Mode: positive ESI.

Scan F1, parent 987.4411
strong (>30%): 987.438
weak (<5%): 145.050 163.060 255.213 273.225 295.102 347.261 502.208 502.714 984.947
Ion C45H72NaO22+, likely [M+Na]+ of C45H72O22; structure open. This ion alone may not settle the call. Elutes at 297 s.

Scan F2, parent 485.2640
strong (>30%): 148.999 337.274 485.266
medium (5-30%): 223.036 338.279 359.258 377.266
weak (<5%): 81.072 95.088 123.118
Fragment formulas: 377.266 C21H38NaO4+, 359.258 C21H36NaO3+, 148.999 C2H7NaO4P+, 123.118 C9H15+. [M+Na]+ of C23H43O7P; a weak lead is CCCCCC=CCC=CCCCCCCCC(=O)OCC(O)COP(=O)(O)OCC or something close to it. Elutes at 444 s.
Ranked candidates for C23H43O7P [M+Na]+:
  CCCCCC=CCC=CCCCCCCCC(=O)OCC(O)COP(=O)(O)OCC: 35%
  CCCCCC=CCC=CCCCCCCCC(=O)OCC(O)COP(=O)(OC)OC (in silico): 7%
  something else: 58%

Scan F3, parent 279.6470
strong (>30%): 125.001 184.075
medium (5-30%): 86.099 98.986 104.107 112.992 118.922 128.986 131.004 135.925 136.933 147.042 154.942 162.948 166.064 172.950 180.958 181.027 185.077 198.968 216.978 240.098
Likely inorganic or metal-containing ion. This scan alone may not settle the call. Elutes at 402 s.

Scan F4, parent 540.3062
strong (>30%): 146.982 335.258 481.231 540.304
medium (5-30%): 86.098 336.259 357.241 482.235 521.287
A weak lead: LPC 18:3, C26H48NO7P, [M+Na]+. Elutes at 384 s.

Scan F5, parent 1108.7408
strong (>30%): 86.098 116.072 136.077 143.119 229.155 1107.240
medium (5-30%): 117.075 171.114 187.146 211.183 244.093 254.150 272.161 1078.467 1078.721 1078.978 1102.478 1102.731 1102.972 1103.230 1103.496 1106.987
By mass alone: 116.072 C5H10NO2+. Elutes at 319 s.

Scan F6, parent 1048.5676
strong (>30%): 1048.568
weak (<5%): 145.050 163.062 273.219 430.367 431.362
Peaks explained: 163.062 C6H11O5+, 145.050 C6H9O4+. Ion formula probably C51H86NO21+. Elutes at 283 s.

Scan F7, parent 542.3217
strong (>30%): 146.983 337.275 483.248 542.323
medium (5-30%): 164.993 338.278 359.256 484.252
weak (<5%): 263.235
Losses from the precursor: C3H9N to 483.248. Fragments: 483.248 C23H41NaO7P+, 359.256 C21H36NaO3+, 263.235 C16H32NaO+, 164.993 C2H7NaO5P+, 146.983 C2H5NaO4P+. Ion C26H50NNaO7P+, likely [M+Na]+ of C26H50NO7P; structure open. Elutes at 402 s.

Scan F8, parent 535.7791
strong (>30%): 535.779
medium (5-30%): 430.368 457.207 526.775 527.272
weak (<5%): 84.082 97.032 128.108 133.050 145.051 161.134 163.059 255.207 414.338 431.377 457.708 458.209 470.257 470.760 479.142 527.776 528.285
By mass alone: 161.134 C12H17+, 84.082 C5H10N+. Elutes at 282 s.

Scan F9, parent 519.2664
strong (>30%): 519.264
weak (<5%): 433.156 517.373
Ion C34H35N2O3+, likely [M+H]+ of C34H34N2O3; structure open. Likely class: Benzopyrans. This scan alone may not settle the call. Elutes at 473 s.
Ranked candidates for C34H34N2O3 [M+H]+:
  CCN(CCC(C)C)c1ccc2c(c1)Oc1cc(C)c(Nc3ccccc3)cc1C21OC(=O)c2ccccc21: 33%
  CCCCCN(CC)c1ccc2c(c1)Oc1cc(C)c(Nc3ccccc3)cc1C21OC(=O)c2ccccc21: 11%
  CCC(C)CN(CC)c1ccc2c(c1)Oc1cc(C)c(Nc3ccccc3)cc1C21OC(=O)c2ccccc21: 6%
  something else: 50%

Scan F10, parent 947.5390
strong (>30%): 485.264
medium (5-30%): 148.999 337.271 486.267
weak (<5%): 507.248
Assigned ions: 337.271 C19H38NaO3+, 148.999 C2H7NaO4P+. Ion formula probably C46H86NaO14P2+. Elutes at 446 s.

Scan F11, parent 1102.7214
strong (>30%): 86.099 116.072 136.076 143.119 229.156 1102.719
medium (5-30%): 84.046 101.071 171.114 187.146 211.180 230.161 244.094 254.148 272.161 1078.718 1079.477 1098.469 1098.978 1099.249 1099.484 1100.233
By mass alone: 116.072 C5H10NO2+, 101.071 C4H9N2O+. Elutes at 319 s.

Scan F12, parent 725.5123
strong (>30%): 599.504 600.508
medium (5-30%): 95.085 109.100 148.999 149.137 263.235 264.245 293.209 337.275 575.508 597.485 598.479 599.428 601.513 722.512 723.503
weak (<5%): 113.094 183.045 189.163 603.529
Ion C41H74O8P+, likely [M+H]+ of C41H73O8P; structure open. Elutes at 578 s.
Ranked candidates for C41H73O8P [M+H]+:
  CCCCCC=CCC=CCCCCCCCC(=O)OCC(COP(=O)(O)OCC)OC(=O)CCCCCCCC=CCC=CCCCCC: 30%
  CCC=CCC=CCC=CCCCCCCCCCC(=O)OC(COC(=O)CCCCCCCC=CCCCCCC)COP(=O)(O)OCC: 9%
  something else: 61%

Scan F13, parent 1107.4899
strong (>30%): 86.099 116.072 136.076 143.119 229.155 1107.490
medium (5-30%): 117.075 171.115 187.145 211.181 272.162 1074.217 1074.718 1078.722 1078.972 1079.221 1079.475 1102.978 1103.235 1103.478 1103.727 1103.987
By mass alone: 116.072 C5H10NO2+. Elutes at 317 s.

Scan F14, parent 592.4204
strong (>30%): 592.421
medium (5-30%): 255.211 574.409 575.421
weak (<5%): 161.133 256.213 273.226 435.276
Losses from the precursor: H2O to 574.409. Assigned ions: 574.409 C34H56NO6+, 435.276 C25H39O6+, 255.211 C19H27+. Ion formula probably C34H58NO7+. Likely class: Steroids and steroid derivatives. Elutes at 284 s.
Ranked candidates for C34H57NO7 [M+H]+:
  CC1CCC2(OC3CC4C5CCC6CC(OC7OC(CO)C(O)C(O)C7O)CCC6(C)C5CCC4(C)C3C2C)N(C)C1 (in silico): 12%
  something else: 88%

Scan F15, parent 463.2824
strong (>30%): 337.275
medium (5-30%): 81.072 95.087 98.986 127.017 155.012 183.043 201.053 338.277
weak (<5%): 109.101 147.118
Peaks explained: 337.275 C21H37O3+, 127.017 C2H8O4P+. [M+H]+ of C23H43O7P; a weak lead is CCCCCC=CCC=CCCCCCCCC(=O)OCC(O)COP(=O)(O)OCC or something close to it. Elutes at 444 s.
Ranked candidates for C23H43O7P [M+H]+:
  CCCCCC=CCC=CCCCCCCCC(=O)OCC(O)COP(=O)(O)OCC: 41%
  CCCCCC=CCC=CCCCCCCCC(=O)OC(CO)COP(=O)(O)OCC (in silico): 5%
  something else: 54%

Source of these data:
Source given for the study: food metagenome
MS platform: maXis
Extract: ethanol
Material: food and beverage
Method: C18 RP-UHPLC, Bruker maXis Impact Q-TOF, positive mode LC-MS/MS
Title: Global Foodomics dataset 3500
